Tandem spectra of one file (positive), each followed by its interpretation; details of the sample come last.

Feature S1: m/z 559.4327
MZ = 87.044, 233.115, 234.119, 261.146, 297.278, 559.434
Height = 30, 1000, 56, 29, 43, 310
Ion formula probably C33H60NaO5+. Another ion of the same compound would help confirm this. Confidence 0.56. Eluted at 6.9 min.
Peak assignments: m/z 559.434 C33H60NaO5+ (precursor); m/z 297.278 C19H37O2+; m/z 233.115 C12H18NaO3+

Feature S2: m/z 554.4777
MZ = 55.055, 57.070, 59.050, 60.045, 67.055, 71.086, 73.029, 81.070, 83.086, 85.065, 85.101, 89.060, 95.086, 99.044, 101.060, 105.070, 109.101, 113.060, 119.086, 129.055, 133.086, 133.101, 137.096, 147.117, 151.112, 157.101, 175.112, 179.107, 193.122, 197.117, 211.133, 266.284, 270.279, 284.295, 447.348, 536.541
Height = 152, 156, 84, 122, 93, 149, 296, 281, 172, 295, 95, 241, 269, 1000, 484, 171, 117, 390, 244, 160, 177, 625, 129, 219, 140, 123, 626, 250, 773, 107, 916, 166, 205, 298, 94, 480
Tentatively CC(C)CCCCCCCCCCCC(=O)OC(CCCCCCCCCCC(C)C)CC(=O)NCC(=O)O or a related isomer (C33H63NO5, [M+H]+). Likely class: Carboxylic acids and derivatives. A better scan would help confirm this. Confidence 0.51. Eluted at 6.9 min.
Chance of each structure for C33H63NO5 [M+H]+: Topostin B-553, CCCCCCCCCCCCCC(CC(=O)NCC(=O)O)OC(=O)CCCCCCCCCCCC(C)C: 0.12; CC(C)CCCCCCCCCCCC(=O)OC(CCCCCCCCCCC(C)C)CC(=O)NCC(=O)O: 0.10; none of these: 0.78
Peak assignments: m/z 284.295 C18H38NO+; m/z 270.279 C17H36NO+; m/z 266.284 C18H36N+; m/z 211.133 C12H19O3+; m/z 197.117 C11H17O3+; m/z 193.122 C12H17O2+; m/z 179.107 C11H15O2+; m/z 175.112 C12H15O+; m/z 157.101 C12H13+; m/z 151.112 C10H15O+; m/z 147.117 C11H15+; m/z 137.096 C9H13O+; m/z 129.055 C6H9O3+; m/z 119.086 C9H11+; m/z 113.060 C6H9O2+; m/z 109.101 C8H13+; m/z 105.070 C8H9+; m/z 101.060 C5H9O2+; m/z 99.044 C5H7O2+; m/z 95.086 C7H11+; m/z 85.101 C6H13+; m/z 85.065 C5H9O+; m/z 83.086 C6H11+; m/z 81.070 C6H9+; m/z 73.029 C3H5O2+; m/z 71.086 C5H11+; m/z 67.055 C5H7+; m/z 60.045 C2H6NO+; m/z 59.050 C3H7O+; m/z 57.070 C4H9+; m/z 55.055 C4H7+

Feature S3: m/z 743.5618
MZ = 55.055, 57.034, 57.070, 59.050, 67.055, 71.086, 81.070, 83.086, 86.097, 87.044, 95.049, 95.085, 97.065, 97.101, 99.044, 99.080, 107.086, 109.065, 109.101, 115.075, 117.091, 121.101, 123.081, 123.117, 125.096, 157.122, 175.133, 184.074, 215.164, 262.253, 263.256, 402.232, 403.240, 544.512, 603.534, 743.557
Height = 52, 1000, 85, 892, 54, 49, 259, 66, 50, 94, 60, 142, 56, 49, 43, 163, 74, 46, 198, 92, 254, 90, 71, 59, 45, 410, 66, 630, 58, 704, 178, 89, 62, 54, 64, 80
By mass alone: 123.117 C9H15+, 109.101 C8H13+, 107.086 C8H11+, 95.085 C7H11+, 87.044 C4H7O2+, 86.097 C5H12N+, 83.086 C6H11+, 81.070 C6H9+, 67.055 C5H7+, 59.050 C3H7O+, 57.070 C4H9+, 57.034 C3H5O+, 55.055 C4H7+. Eluted at 6.9 min.

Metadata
Source: Homo sapiens
Acquired on: Q Exactive
Run details: method: C18 positive ESI, Q Exactive; material: nasal cavity; extract: ethanol-water (9:1); clinical group: healthy
Project: Amerindians UrbanizationGradient
